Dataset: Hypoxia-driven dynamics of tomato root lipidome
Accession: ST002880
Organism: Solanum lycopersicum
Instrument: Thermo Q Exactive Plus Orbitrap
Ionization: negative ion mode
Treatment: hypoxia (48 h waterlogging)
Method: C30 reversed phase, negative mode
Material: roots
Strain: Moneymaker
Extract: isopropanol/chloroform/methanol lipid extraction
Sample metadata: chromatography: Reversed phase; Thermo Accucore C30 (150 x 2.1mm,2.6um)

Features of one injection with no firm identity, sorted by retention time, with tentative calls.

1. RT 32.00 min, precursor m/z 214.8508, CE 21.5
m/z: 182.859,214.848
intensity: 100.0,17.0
Likely inorganic or metal-containing ion. This scan alone may not settle the call. The spectrum may be mixed.

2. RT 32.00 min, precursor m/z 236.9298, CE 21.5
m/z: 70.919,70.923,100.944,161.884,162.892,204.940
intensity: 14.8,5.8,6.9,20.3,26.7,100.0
Likely inorganic or metal-containing ion.

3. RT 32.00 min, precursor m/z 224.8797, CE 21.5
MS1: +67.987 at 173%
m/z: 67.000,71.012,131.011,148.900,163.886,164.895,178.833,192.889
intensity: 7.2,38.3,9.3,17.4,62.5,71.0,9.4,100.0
Likely inorganic or metal-containing ion.

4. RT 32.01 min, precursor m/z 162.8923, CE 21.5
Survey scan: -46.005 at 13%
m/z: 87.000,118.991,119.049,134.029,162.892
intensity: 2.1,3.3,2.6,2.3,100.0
Likely inorganic or metal-containing ion. This scan alone may not settle the call.

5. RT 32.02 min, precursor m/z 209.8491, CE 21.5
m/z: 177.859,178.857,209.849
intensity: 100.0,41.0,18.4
Likely inorganic or metal-containing ion.

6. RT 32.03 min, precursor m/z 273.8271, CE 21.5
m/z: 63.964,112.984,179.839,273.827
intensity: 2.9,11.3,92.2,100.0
Likely inorganic or metal-containing ion. This scan alone may not settle the call.

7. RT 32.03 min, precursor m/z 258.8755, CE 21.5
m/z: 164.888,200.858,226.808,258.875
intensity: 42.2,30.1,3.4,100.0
Likely inorganic or metal-containing ion. This scan alone may not settle the call.

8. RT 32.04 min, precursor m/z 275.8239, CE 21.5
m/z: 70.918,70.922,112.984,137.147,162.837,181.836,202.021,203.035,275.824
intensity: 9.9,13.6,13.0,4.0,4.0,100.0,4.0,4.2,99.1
Likely inorganic or metal-containing ion. This scan alone may not settle the call.

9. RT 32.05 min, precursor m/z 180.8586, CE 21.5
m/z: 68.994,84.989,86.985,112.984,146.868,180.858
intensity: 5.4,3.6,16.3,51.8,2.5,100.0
Likely inorganic or metal-containing ion. The spectrum may be mixed.

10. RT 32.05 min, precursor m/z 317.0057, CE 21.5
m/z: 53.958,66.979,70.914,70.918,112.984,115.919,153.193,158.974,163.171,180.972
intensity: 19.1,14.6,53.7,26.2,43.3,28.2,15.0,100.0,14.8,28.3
Likely inorganic or metal-containing ion.

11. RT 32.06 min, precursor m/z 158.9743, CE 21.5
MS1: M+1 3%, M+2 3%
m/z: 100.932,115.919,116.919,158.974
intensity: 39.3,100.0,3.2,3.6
Likely inorganic or metal-containing ion.

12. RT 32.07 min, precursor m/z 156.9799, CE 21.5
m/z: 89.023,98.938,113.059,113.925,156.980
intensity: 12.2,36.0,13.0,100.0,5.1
Likely inorganic or metal-containing ion.

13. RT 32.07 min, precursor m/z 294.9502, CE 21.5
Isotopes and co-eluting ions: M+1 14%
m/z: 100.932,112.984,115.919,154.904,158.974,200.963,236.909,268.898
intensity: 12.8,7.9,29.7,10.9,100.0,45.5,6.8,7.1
Likely inorganic or metal-containing ion.

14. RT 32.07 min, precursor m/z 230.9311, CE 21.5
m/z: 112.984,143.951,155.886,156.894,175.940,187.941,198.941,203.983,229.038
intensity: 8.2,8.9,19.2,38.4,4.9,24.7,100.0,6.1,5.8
Likely inorganic or metal-containing ion.

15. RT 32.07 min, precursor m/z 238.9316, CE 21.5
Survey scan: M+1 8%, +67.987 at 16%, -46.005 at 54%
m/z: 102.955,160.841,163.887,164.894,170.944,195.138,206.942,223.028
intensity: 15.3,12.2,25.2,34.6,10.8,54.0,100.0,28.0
Likely inorganic or metal-containing ion.

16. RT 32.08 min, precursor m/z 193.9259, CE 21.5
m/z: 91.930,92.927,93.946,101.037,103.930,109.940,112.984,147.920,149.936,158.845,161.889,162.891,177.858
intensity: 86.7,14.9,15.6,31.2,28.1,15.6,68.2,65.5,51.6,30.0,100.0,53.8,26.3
Likely inorganic or metal-containing ion. The spectrum may be mixed.

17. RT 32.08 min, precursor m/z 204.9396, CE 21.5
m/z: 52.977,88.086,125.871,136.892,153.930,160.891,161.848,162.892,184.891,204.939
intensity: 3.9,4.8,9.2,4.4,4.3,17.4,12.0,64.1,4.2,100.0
Likely inorganic or metal-containing ion.

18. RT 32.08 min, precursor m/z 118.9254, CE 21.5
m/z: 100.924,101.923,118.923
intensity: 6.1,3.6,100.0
Likely inorganic or metal-containing ion. This scan alone may not settle the call. The spectrum may be mixed.

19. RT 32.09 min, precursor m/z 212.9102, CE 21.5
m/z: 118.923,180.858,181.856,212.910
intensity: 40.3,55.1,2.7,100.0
Likely inorganic or metal-containing ion.

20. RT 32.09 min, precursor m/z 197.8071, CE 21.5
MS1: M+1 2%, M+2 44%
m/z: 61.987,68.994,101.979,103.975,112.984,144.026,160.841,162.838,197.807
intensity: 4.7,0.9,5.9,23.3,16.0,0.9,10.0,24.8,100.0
Likely inorganic or metal-containing ion.

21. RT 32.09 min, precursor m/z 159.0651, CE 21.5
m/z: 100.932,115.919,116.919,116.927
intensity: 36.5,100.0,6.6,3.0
Likely inorganic or metal-containing ion. The spectrum may be mixed.

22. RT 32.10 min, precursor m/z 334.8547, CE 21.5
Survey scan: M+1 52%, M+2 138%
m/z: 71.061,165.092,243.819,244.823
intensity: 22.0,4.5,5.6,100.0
Likely inorganic or metal-containing ion. This scan alone may not settle the call.

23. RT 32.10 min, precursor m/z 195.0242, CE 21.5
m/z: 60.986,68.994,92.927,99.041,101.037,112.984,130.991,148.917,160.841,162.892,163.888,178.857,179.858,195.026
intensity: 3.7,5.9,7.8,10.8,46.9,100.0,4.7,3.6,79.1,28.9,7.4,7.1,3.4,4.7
Likely inorganic or metal-containing ion. The spectrum may be mixed.

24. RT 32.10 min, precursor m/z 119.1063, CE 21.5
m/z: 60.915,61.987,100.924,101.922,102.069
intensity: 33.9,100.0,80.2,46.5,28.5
Likely inorganic or metal-containing ion. This scan alone may not settle the call. The spectrum may be mixed.

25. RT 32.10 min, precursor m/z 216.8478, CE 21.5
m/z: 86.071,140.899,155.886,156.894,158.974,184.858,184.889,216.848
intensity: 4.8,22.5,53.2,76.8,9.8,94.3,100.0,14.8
Likely inorganic or metal-containing ion. The spectrum may be mixed.

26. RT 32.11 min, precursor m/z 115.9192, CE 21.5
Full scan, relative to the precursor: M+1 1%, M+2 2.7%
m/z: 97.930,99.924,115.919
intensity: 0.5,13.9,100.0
Likely inorganic or metal-containing ion. This scan alone may not settle the call.

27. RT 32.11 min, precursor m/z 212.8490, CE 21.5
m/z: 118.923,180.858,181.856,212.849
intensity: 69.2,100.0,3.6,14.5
Likely inorganic or metal-containing ion. The spectrum may be mixed.

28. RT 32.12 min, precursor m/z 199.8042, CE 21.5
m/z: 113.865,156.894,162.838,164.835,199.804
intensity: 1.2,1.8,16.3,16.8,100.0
Likely inorganic or metal-containing ion.

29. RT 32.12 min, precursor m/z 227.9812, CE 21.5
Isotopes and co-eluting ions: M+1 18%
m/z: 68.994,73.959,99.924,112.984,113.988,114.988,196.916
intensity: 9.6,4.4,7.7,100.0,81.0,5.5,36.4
Likely inorganic or metal-containing ion.
